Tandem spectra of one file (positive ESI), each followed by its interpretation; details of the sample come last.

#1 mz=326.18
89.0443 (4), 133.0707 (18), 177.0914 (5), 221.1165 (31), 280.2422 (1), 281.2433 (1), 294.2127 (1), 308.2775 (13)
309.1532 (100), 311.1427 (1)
No confident formula. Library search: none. tR 3.6 min.

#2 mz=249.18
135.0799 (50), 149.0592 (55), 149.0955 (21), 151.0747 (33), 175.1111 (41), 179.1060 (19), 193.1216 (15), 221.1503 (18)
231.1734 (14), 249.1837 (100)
No confident formula. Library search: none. tR 3.7 min.

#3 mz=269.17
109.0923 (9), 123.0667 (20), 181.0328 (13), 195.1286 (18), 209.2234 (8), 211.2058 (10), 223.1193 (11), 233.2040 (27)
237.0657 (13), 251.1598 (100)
No confident formula. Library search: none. tR 3.8 min.

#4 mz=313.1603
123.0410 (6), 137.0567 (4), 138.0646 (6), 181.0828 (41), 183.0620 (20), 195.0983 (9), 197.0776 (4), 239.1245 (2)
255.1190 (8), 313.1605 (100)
No confident formula. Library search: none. tR 3.8 min.

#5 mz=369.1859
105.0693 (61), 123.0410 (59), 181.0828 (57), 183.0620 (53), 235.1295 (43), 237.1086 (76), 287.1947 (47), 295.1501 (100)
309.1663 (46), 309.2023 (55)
By mass alone: 105.0693 C8H9+. No confident formula. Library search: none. tR 3.8 min.

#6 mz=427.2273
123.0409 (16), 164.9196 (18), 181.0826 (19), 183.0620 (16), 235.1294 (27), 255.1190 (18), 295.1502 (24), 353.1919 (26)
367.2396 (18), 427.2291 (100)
No confident formula. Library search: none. tR 3.9 min.

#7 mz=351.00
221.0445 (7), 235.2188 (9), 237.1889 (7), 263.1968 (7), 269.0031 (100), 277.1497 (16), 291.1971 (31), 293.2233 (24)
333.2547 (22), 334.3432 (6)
Reads as salt cluster ion (C8H12O8Na5+). A better scan would help confirm this. Confidence 0.95. tR 3.9 min.

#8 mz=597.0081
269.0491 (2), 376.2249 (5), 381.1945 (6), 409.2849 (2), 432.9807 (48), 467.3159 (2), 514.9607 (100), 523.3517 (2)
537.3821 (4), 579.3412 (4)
Reads as salt cluster ion (C14H21O14Na8+). A better scan would help confirm this. Confidence 0.92. tR 3.9 min.

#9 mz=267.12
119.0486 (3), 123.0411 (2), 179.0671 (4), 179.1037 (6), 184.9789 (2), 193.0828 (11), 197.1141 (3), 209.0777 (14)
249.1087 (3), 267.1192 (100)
No confident formula. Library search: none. tR 3.9 min.

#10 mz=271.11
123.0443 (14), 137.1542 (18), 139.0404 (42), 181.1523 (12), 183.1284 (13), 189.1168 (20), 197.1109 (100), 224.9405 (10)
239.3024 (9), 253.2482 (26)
By mass alone: 123.0443 C7H7O2+. No confident formula. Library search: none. tR 3.9 min.

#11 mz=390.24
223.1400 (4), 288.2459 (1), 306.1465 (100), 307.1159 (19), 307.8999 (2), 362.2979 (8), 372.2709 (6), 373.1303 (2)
No confident formula. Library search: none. tR 4.2 min.

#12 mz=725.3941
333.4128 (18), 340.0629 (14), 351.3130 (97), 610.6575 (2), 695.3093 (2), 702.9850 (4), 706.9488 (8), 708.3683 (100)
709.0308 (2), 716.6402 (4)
No confident formula. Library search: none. tR 4.3 min.

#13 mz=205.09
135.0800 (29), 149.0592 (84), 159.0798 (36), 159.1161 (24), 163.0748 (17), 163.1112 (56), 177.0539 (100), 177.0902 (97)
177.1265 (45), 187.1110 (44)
By mass alone: 159.1161 C12H15+. No confident formula. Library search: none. tR 4.4 min.

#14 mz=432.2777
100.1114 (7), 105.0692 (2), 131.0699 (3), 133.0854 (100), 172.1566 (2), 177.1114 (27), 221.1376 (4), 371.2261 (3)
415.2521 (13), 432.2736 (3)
By mass alone: 100.1114 C6H14N+. No confident formula. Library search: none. tR 4.4 min.

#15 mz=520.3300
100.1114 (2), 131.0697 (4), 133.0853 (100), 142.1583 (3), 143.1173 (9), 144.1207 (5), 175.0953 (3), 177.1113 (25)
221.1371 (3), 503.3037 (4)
No confident formula. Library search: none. tR 4.4 min.

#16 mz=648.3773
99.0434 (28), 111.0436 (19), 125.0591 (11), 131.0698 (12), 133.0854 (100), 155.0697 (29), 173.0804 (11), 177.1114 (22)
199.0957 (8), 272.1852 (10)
No confident formula. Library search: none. tR 4.5 min.

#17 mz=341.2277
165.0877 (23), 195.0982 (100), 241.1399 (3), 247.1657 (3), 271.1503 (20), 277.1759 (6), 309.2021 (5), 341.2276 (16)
No confident formula. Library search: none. tR 4.5 min.

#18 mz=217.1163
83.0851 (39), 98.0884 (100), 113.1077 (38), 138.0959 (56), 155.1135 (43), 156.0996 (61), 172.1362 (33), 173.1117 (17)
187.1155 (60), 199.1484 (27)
By mass alone: 83.0851 C6H11+. No confident formula. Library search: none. tR 4.6 min.

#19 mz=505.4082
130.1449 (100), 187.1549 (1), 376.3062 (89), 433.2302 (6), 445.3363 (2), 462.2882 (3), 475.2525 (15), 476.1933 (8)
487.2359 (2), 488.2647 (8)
No confident formula. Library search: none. tR 4.7 min.

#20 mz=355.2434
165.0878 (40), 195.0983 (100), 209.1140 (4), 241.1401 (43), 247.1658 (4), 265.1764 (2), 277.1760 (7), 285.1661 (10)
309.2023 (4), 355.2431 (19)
No confident formula. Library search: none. tR 4.8 min.

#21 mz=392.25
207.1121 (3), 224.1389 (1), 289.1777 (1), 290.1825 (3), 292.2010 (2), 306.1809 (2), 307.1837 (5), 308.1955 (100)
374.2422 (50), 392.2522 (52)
No confident formula. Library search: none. tR 4.9 min.

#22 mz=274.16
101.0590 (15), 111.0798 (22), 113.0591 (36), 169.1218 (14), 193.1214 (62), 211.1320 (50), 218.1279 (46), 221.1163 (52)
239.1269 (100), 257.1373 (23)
No confident formula. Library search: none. tR 5.1 min.

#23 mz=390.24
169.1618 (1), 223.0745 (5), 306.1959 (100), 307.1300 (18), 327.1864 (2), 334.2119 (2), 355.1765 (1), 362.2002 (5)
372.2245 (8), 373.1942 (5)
No confident formula. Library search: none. tR 5.2 min.

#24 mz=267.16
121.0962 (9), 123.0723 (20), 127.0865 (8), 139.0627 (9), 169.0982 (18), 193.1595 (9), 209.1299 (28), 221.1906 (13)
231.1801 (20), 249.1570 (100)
No confident formula. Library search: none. tR 5.3 min.

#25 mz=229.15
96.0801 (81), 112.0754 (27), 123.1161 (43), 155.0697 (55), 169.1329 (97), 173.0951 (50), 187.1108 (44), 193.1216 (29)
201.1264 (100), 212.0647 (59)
No confident formula. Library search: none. tR 5.5 min.

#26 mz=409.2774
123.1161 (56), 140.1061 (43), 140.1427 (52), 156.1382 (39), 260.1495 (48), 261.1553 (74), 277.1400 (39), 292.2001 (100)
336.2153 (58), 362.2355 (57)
By mass alone: 156.1382 C9H18NO+, 140.1427 C9H18N+, 123.1161 C9H15+. No confident formula. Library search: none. tR 5.5 min.

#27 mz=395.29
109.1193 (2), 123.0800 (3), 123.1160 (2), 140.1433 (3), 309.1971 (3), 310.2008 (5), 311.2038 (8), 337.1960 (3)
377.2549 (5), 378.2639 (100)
No confident formula. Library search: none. tR 5.6 min.

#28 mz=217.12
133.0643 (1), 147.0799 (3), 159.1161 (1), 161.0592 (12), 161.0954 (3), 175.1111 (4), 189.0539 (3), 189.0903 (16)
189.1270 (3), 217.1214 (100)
By mass alone: 159.1161 C12H15+. No confident formula. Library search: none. tR 5.7 min.

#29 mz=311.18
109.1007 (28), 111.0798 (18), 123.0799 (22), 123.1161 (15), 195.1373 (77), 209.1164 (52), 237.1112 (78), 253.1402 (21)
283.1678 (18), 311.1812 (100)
By mass alone: 123.1161 C9H15+, 109.1007 C8H13+. No confident formula. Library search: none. tR 5.8 min.

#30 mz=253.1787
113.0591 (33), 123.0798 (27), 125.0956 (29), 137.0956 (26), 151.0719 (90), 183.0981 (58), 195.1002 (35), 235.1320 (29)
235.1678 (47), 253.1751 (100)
No confident formula. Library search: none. tR 5.9 min.

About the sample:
Species: Homo sapiens
Instrument: LTQ Orbitrap Velos
Preparation in this study: MPLEx chloroform/methanol extraction, lipid (organic) phase analysed by LC-MS/MS on LTQ Orbitrap Velos, HSS T3 column, positive mode.
Treatment: mock infection
Time: 48 h
Material: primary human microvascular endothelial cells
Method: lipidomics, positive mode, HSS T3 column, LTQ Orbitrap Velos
Extract: MPLEx chloroform phase (lipids)
Data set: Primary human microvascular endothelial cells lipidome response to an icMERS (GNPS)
Keywords: omics, lipidomics, MERS-CoV
